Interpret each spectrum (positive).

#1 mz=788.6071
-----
173.1533/100
115.1117/47 [C7H15O+]
117.0903/38 [C6H13O2+]
231.1943/25 [C13H27O3+]
788.6092/20 [C40H86NO13+ (precursor)]
174.1583/14
173.1286/13
233.1754/9 [C12H25O4+]
184.0721/7
116.1168/7
157.1239/6
251.1796/6 [C19H23+]
771.5836/6 [C40H83O13+ (NH3 lost)]
232.1978/5
249.2054/5 [C13H29O4+]
115.0751/5 [C6H11O2+]
347.2832/5
289.2364/5 [C16H33O4+]
772.5957/4
376.7519/4
541.4000/4
348.2912/4
770.6666/4
252.0409/4
216.9178/4
97.1013/4
287.0284/4
572.9526/4
-----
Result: C40H86NO13+; most likely C40H82O13 as [M+NH4]+. No structure assigned. Class: Organooxygen compounds. (p = 0.83). Observed at 7.2 min.
Structure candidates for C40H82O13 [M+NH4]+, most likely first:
  CCCCOCC(C)OCC(C)OCC(C)OCC(C)OCC(C)OCC(C)OCC(C)OCC(C)OCC(C)OCC(C)OCC(C)OCC(C)O, p=0.49
  CCCCOC(C)COC(C)COC(C)COC(C)COC(C)COC(C)COC(C)COC(C)COC(C)COC(C)COC(C)COC(C)CO, p=0.15
  not listed, p=0.36

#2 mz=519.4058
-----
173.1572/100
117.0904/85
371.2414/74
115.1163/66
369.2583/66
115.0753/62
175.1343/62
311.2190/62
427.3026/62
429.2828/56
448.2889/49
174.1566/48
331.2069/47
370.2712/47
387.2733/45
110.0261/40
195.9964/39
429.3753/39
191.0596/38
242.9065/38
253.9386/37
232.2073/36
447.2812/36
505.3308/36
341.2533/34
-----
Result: Tentative composition C32H55O5+. A better scan would help confirm this. Much of the strong signal is not assigned to this ion. Observed at 7.9 min.

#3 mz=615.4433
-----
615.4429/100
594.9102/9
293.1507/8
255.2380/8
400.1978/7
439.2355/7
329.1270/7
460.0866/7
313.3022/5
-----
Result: The ion is C32H64NaO9+. Another ion of the same compound would help confirm this. Observed at 8.1 min.

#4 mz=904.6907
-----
173.1543/100
904.6912/48 [C46H98NO15+ (precursor)]
231.1961/30 [C13H27O3+]
115.1120/30 [C7H15O+]
117.0911/29 [C6H13O2+]
175.1347/17
174.1573/13
233.1757/11 [C12H25O4+]
289.2378/8 [C16H33O4+]
115.0758/6 [C6H11O2+]
99.0798/4 [C6H11O+]
291.2148/4 [C15H31O5+]
309.2341/4
425.3066/4
887.6651/4
157.1210/3
234.1755/3
159.1391/3
251.1852/3
118.0956/3
367.2672/3
-----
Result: Tentative composition C46H98NO15+. (p = 0.66). Observed at 7.6 min.
Structure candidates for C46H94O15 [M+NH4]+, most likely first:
  CCCCOCC(C)OCC(C)OCC(C)OCC(C)OCC(C)OCC(C)OCC(C)OCC(C)OCC(C)OCC(C)OCC(C)OCC(C)OCC(C)OCC(C)O, p=0.43
  CCCCOC(C)COC(C)COC(C)COC(C)COC(C)COC(C)COC(C)COC(C)COC(C)COC(C)COC(C)COC(C)COC(C)COC(C)CO, p=0.09
  not listed, p=0.48

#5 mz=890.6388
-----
283.2622/100 [C18H35O2+]
284.2672/19
177.1132/14 [C8H17O4+]
133.0845/11
890.6439/11 [C44H92NO16+ (precursor)]
135.1004/10
239.2375/10 [C16H31O+]
285.2778/9 [C18H37O2+]
184.0740/7
219.1201/7
368.1435/5
501.9182/5
724.9227/5
89.0558/5
311.2913/5
131.0698/5 [C6H11O3+]
281.2490/4 [C18H33O2+]
255.9187/4
327.2883/4 [C20H39O3+]
873.6133/4
-----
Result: [M+NH4]+ of C44H88O16; a weak lead is CCCCCCCCCCCCCCCC(=O)OCCOCCOCCOCCOCCOCCOCCOCCOCCOCCOCCOCCOCCOCCO or something close to it. (p = 0.63). Observed at 7.4 min.
Structure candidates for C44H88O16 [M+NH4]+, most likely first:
  CCCCCCCCCCCCCCCC(=O)OCCOCCOCCOCCOCCOCCOCCOCCOCCOCCOCCOCCOCCOCCO, p=0.63
  not listed, p=0.37

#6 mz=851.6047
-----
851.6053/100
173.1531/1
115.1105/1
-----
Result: Tentative composition C43H88NaO14+. Class: Organooxygen compounds. Another ion of the same compound would help confirm this. (p = 0.69). Observed at 7.4 min.

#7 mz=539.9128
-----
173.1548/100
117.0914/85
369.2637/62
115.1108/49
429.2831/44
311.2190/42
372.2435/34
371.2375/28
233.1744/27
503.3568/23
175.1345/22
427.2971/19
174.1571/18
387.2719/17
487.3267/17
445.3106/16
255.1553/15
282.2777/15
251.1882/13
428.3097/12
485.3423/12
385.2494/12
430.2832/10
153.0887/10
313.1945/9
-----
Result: Fragments with one fitting formula: 117.0914 C6H13O2+. Formula: undetermined. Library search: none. Observed at 8.2 min.

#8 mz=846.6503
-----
173.1541/100
115.1118/38 [C7H15O+]
231.1949/33 [C13H27O3+]
846.6483/31 [C43H92NO14+ (precursor)]
117.0905/23 [C6H13O2+]
174.1573/14
233.1745/14 [C12H25O4+]
175.1338/12
289.2375/8 [C16H33O4+]
116.1161/5
157.1215/5 [C9H17O2+]
232.2007/5
829.6232/4
291.2160/4
99.0804/4
349.2661/4
215.1688/3
249.2022/3
405.3232/3
-----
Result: Tentative composition C43H92NO14+. Class: Organooxygen compounds. (p = 0.70). Observed at 7.4 min.
Structure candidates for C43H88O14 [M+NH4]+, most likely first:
  CCCCOC(C)COC(C)COC(C)COC(C)COC(C)COC(C)COC(C)COC(C)COC(C)COC(C)COC(C)COC(C)COC(C)CO, p=0.26
  CCCCOCC(C)OCC(C)OCC(C)OCC(C)OCC(C)OCC(C)OCC(C)OCC(C)OCC(C)OCC(C)OCC(C)OCC(C)OCC(C)O (in silico), p=0.09
  not listed, p=0.65

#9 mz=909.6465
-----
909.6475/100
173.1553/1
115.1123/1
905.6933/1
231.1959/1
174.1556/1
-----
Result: Tentative composition C46H94NaO15+. Another ion of the same compound would help confirm this. Observed at 7.6 min.

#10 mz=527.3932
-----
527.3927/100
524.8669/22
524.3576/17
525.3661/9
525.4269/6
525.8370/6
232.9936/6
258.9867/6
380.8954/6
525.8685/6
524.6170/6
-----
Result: Tentative composition C30H55O7+. Another ion of the same compound would help confirm this. Observed at 8.1 min.

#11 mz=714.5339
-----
283.2638/100 [C18H35O2+]
284.2659/27
133.0868/15 [C6H13O3+]
714.5402/6 [C36H76NO12+ (precursor)]
283.3462/5
147.1150/5
151.9979/5
283.1183/5 [C14H19O6+]
431.8918/5
291.2309/5 [C19H31O2+]
275.9433/4
164.9256/4
235.9639/4
459.2906/4
-----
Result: Likely CCCCCCCCCCCCCCCC(=O)OCCOCCOCCOCCOCCOCCOCCOCCOCCOCCO or a close isomer (C36H72O12, [M+NH4]+). Class: Fatty Acyls. (p = 0.71). Observed at 7.5 min.
Structure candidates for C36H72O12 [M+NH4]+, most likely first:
  CCCCCCCCCCCCCCCC(=O)OCCOCCOCCOCCOCCOCCOCCOCCOCCOCCO, p=0.71
  not listed, p=0.29

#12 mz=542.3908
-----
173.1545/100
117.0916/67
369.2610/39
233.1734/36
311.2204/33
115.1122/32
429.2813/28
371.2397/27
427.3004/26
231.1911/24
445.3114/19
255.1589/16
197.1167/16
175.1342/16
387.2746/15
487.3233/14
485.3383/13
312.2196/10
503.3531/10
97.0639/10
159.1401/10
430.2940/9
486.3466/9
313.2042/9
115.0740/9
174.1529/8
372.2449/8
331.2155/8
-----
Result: Fragments with one fitting formula: 117.0916 C6H13O2+, 115.1122 C7H15O+. Formula: undetermined. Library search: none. Observed at 8.2 min.

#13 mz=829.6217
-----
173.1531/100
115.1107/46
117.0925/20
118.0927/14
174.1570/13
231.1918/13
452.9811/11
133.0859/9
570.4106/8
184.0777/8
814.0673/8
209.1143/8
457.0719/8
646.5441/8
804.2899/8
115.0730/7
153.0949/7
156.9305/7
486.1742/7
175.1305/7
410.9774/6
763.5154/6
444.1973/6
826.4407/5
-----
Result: The ion is C43H89O14+. A better scan would help confirm this. Observed at 7.4 min.

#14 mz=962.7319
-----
173.1540/100
962.7322/60 [C49H104NO16+ (precursor)]
231.1954/35 [C13H27O3+]
115.1112/34 [C7H15O+]
117.0915/30 [C6H13O2+]
174.1583/16
175.1331/14
233.1761/11 [C12H25O4+]
232.1956/9
157.1234/8 [C9H17O2+]
118.0937/6
289.2344/5
87.0451/5 [C4H7O2+]
945.7047/5 [C49H101O16+ (NH3 lost)]
347.2825/4
307.2455/4
115.0745/4 [C6H11O2+]
309.2263/4
291.2191/3
159.1373/3
425.3068/3
117.0706/3
-----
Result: Tentative composition C49H104NO16+. (p = 0.50). Observed at 7.8 min.
Structure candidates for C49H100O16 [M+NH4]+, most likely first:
  CCCCOCC(C)OCC(C)OCC(C)OCC(C)OCC(C)OCC(C)OCC(C)OCC(C)OCC(C)OCC(C)OCC(C)OCC(C)OCC(C)OCC(C)OCC(C)O (in silico), p=0.13
  not listed, p=0.87

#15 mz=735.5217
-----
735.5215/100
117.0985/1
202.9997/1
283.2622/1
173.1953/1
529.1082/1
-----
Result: Tentative composition C37H76NaO12+. A better scan would help confirm this. Observed at 7.0 min.

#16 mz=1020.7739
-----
173.1549/100
1020.7749/74 [C52H110NO17+ (precursor)]
115.1126/53 [C7H15O+]
231.1953/41 [C13H27O3+]
117.0904/27 [C6H13O2+]
175.1323/19
174.1562/17
289.2388/14 [C16H33O4+]
233.1749/14 [C12H25O4+]
232.1974/13
347.2812/7 [C19H39O5+]
159.1377/6 [C9H19O2+]
173.1204/6
249.2071/6 [C13H29O4+]
115.0879/6
151.1105/6
234.1791/6
176.1419/5
157.1242/5
116.1116/5
97.0533/5
101.0943/5
115.0662/5
407.2951/5 [C28H39O2+]
251.1852/5 [C12H27O5+]
344.0364/5
587.5410/5
686.4354/5
-----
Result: Tentative composition C52H110NO17+. (p = 0.64). Observed at 7.9 min.
Structure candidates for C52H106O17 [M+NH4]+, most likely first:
  CCCCOCC(C)OCC(C)OCC(C)OCC(C)OCC(C)OCC(C)OCC(C)OCC(C)OCC(C)OCC(C)OCC(C)OCC(C)OCC(C)OCC(C)OCC(C)OCC(C)O, p=0.48
  not listed, p=0.52

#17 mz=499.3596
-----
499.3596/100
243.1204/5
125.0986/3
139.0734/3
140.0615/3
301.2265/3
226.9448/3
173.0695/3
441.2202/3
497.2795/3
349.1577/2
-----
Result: The ion is C26H52NaO7+. Another ion of the same compound would help confirm this. Observed at 7.5 min.

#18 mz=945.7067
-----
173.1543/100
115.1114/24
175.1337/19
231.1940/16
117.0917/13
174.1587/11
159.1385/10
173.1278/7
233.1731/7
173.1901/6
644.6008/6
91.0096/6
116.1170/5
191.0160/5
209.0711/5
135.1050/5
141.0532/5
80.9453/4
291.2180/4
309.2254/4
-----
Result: Fragments with one fitting formula: 173.1901 C11H25O+, 159.1385 C9H19O2+, 117.0917 C6H13O2+. Formula: undetermined. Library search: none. Observed at 7.8 min.

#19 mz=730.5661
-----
173.1538/100
115.1115/46 [C7H15O+]
117.0906/33 [C6H13O2+]
730.5659/32 [C37H80NO12+ (precursor)]
231.1952/29 [C13H27O3+]
174.1554/16
175.1338/10
233.1758/10 [C12H25O4+]
309.2241/10
101.0948/9
115.0747/8 [C6H11O2+]
232.2047/7 [C16H26N+]
133.0688/7
713.5383/7 [C37H77O12+ (NH3 lost)]
113.8458/7
193.1489/6
98.9835/6
189.1484/6 [C10H21O3+]
219.1174/6 [C17H15+]
184.0755/6 [C12H10NO+]
250.7592/6
289.2372/6 [C16H33O4+]
383.2000/5
116.1132/5
135.0977/5
138.0654/5
175.1613/5
227.1339/5
-----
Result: C37H80NO12+; most likely C37H76O12 as [M+NH4]+. No structure assigned. Class: Organooxygen compounds. (p = 0.86). Observed at 7.0 min.
Structure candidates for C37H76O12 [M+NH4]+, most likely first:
  CCCCOCC(C)OCC(C)OCC(C)OCC(C)OCC(C)OCC(C)OCC(C)OCC(C)OCC(C)OCC(C)OCC(C)O, p=0.38
  CCCCOC(C)COC(C)COC(C)COC(C)COC(C)COC(C)COC(C)COC(C)COC(C)COC(C)COC(C)CO, p=0.13
  CCCCOCCCOCCCOCCCOCCCOCCCOCCCOCCCOCCCOCCCOCCCOCCCO, p=0.03
  not listed, p=0.46

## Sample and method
Sample origin: Homo sapiens
Instrument: maXis
This injection: extract: methanol 100%; treatment: immunosuppressant therapy after organ transplant; method: reverse phase C18, ESI positive, maXis Impact HD; material: axilla skin swab; clinical group: transplant recipients, chronic illness; time: clinic visit; side: Left
Title: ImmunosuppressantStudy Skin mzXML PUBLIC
